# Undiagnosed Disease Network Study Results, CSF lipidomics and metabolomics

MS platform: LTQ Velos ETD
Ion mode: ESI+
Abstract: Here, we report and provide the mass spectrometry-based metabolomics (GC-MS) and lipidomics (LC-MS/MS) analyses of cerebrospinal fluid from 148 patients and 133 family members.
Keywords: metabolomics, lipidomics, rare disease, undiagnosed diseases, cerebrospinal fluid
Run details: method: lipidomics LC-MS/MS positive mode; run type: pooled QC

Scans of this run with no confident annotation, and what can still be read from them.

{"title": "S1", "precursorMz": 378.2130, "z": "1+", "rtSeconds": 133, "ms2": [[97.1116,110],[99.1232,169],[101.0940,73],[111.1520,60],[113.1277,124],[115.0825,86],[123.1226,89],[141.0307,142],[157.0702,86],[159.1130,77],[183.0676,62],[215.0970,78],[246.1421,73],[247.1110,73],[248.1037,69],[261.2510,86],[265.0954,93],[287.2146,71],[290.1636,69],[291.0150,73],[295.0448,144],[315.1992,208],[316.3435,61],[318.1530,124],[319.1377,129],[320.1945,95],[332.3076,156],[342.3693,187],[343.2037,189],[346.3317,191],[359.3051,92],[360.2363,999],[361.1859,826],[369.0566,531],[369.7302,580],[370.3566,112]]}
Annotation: Ion formula probably C17H32NO8+. This scan alone may not settle the call. Some main peaks are unassigned, so the spectrum may be mixed.

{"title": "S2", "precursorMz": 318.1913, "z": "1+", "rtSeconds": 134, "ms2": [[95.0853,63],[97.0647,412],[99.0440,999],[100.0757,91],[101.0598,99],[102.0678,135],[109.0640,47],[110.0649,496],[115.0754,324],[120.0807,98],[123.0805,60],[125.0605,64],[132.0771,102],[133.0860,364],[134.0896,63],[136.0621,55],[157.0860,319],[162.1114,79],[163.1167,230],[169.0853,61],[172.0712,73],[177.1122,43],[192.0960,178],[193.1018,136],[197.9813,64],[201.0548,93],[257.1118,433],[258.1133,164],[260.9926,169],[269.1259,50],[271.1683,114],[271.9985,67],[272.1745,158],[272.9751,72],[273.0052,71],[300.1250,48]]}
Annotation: Ion C15H28NO6+, likely [M+NH4]+ of C15H24O6; structure open. This scan alone may not settle the call.
Assigned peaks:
- 177.1122 C8H17O4+
- 169.0853 C9H13O3+
- 157.0860 C8H13O3+
- 133.0860 C6H13O3+
- 125.0605 C7H9O2+
- 123.0805 C8H11O+
- 115.0754 C6H11O2+
- 101.0598 C5H9O2+
- 99.0440 C5H7O2+
- 97.0647 C6H9O+
- 95.0853 C7H11+

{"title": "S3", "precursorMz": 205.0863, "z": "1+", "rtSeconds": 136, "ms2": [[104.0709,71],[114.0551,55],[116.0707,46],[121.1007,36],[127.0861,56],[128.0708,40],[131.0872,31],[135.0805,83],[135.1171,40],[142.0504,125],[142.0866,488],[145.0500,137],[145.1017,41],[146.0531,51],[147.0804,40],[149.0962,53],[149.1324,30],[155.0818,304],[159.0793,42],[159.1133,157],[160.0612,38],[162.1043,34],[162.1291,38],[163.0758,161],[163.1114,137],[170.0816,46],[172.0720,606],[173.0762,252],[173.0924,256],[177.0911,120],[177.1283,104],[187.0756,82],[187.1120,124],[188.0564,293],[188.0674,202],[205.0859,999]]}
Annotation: Ion formula probably C12H13O3+. This scan alone may not settle the call.

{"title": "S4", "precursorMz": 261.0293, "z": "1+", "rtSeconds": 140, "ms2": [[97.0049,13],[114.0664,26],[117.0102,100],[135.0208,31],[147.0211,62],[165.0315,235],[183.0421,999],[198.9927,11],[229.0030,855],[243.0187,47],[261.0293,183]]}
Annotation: Reads as metal adduct ion.

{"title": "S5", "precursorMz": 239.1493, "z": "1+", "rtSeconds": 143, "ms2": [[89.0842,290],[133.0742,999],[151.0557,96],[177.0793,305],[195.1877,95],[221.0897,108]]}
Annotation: The ion is C10H23O6+. This scan alone may not settle the call. Some main peaks are unassigned, so the spectrum may be mixed.

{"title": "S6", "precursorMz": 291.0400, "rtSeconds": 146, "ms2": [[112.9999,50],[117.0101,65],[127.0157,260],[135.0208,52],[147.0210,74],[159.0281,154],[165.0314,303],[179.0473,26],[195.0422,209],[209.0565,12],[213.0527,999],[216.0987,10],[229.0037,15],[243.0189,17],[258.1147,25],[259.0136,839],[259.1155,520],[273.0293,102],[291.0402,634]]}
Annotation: Reads as metal adduct ion.

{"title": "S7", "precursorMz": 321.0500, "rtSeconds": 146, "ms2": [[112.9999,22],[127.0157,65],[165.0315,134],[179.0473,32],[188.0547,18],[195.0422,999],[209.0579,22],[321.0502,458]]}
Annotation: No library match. Candidate ion formulas, none certain: C8H19O9P2+ (94% of fragment height). If right, neutral C8H18O9P2, [M+H]+. If C8H19O9P2+: fragment formulas: 195.0422 C6H12O5P+, 165.0315 C5H10O4P+, 127.0157 C2H8O4P+.

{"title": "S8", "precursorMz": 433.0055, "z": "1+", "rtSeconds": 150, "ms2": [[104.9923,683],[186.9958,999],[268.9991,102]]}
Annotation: Likely salt cluster ion: C10H15O10Na6+.

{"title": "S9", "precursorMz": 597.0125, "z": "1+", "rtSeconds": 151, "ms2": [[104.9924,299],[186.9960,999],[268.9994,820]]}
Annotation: Likely salt cluster ion: C14H21O14Na8+.

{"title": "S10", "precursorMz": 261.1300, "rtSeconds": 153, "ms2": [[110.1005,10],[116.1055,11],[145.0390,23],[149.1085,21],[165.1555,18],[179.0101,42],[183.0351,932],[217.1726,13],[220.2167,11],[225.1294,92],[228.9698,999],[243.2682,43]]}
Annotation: Ion formula probably C10H22NaO6+. Another ion of the same compound would help confirm this. Some main peaks are unassigned, so the spectrum may be mixed.

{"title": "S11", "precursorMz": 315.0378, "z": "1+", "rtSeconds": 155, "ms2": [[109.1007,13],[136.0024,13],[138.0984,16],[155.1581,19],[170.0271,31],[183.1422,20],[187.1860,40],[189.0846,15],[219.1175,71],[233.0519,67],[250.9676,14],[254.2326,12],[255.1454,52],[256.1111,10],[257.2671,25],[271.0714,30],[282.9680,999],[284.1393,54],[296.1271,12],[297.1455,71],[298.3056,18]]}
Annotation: Ion formula probably C7H18NaO8P2+. This scan alone may not settle the call.

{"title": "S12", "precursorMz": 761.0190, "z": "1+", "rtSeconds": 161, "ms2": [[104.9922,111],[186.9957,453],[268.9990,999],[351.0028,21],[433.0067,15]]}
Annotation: Likely salt cluster ion: C18H27O18Na10+.

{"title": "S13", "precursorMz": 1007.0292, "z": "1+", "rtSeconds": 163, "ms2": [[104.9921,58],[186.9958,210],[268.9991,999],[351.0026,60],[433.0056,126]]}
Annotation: Likely salt cluster ion: C24H36O24Na13+.

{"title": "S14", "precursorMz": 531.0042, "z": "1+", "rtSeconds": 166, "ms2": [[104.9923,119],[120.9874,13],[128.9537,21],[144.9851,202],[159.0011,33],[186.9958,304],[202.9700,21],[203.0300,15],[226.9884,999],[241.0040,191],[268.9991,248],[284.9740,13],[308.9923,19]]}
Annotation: Reads as inorganic or metal-containing ion. This scan alone may not settle the call.

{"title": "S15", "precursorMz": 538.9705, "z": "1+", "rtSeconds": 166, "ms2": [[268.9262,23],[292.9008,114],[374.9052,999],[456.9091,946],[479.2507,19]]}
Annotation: Reads as inorganic or metal-containing ion. This scan alone may not settle the call.
